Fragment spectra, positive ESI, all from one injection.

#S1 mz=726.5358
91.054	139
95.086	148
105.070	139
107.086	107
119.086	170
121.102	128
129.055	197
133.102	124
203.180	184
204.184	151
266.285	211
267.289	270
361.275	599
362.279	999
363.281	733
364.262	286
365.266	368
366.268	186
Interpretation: The ion is C41H75NO7P+. Class: Glycerophospholipids. The selected precursor is its M+2 isotope peak. Confidence 0.94. Eluted at 1232 s.

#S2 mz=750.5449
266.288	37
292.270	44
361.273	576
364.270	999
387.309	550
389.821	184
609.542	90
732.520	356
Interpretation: Best ion formula, uncertain: C43H77NO7P+. Eluted at 1234 s.

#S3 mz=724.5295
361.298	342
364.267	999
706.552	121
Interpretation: Best ion formula, uncertain: C41H75NO7P+. Eluted at 1236 s.

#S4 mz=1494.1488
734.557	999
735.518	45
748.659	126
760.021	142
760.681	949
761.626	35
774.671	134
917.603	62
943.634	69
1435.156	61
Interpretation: Best ion formula, uncertain: C80H164N2NaO16P2+. This ion alone may not settle the call. Some main peaks are unassigned, so the spectrum may be mixed. Eluted at 1238 s.

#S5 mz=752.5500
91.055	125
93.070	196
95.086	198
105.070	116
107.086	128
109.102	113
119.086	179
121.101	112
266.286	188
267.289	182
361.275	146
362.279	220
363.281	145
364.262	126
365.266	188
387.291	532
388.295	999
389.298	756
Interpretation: Best ion formula, uncertain: C43H77NO7P+. The selected precursor is its M+2 isotope peak. Confidence 0.57. Eluted at 1238 s.

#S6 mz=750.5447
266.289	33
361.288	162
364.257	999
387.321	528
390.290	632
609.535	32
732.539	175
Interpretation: Best ion formula, uncertain: C43H77NO7P+. Eluted at 1242 s.

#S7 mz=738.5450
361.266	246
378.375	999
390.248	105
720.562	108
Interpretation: The ion is C42H77NO7P+. Class: Glycerophospholipids. A better scan would help confirm this. Confidence 0.96. Eluted at 1265 s.
Peak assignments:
378.375: C25H48NO+

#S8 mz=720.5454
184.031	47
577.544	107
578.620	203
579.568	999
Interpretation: Best ion formula, uncertain: C39H77NO8P+. The selected precursor is its M+2 isotope peak. Confidence 0.65. Eluted at 1272 s.

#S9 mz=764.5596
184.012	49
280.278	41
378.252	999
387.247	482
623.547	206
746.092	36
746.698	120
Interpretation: Best ion formula, uncertain: C44H79NO7P+. A better scan would help confirm this. Eluted at 1273 s.

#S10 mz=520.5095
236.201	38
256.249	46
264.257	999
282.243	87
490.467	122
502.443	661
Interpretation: The ion is C34H66NO2+. A better scan would help confirm this. Some main peaks are unassigned, so the spectrum may be mixed. Eluted at 1274 s.

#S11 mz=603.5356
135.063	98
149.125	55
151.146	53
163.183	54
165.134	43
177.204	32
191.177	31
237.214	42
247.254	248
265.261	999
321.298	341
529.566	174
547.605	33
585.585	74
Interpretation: Best ion formula, uncertain: C39H71O4+. Some main peaks are unassigned, so the spectrum may be mixed. Eluted at 1274 s.

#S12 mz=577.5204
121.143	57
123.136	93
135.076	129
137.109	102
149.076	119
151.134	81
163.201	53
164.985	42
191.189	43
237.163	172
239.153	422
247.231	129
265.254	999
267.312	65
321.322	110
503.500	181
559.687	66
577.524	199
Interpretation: Best ion formula, uncertain: C37H69O4+. Eluted at 1277 s.

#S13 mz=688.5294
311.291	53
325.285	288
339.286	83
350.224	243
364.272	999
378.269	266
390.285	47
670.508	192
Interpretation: Best ion formula, uncertain: C38H75NO7P+. A better scan would help confirm this. Eluted at 1280 s.

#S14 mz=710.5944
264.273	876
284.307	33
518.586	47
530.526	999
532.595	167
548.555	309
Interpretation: Best ion formula, uncertain: C42H80NO7+. A better scan would help confirm this. Eluted at 1282 s.

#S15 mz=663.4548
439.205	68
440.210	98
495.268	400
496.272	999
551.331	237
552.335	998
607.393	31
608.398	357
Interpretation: Likely Tris(2,4-di-tert-butylphenyl)phosphate, CC(C)(C)c1ccc(OP(=O)(Oc2ccc(C(C)(C)C)cc2C(C)(C)C)Oc2ccc(C(C)(C)C)cc2C(C)(C)C)c(C(C)(C)C)c1 (C42H63O4P, [M+H]+). Eluted at 1283 s.

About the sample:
Sample origin: Homo sapiens
Acquired on: LTQ Orbitrap Velos
Strain: HEK293T-ACE2
Time: 24 h
Treatment: SARS-CoV-2 infection (USA-WA1/2020)
Material: cells
Dataset: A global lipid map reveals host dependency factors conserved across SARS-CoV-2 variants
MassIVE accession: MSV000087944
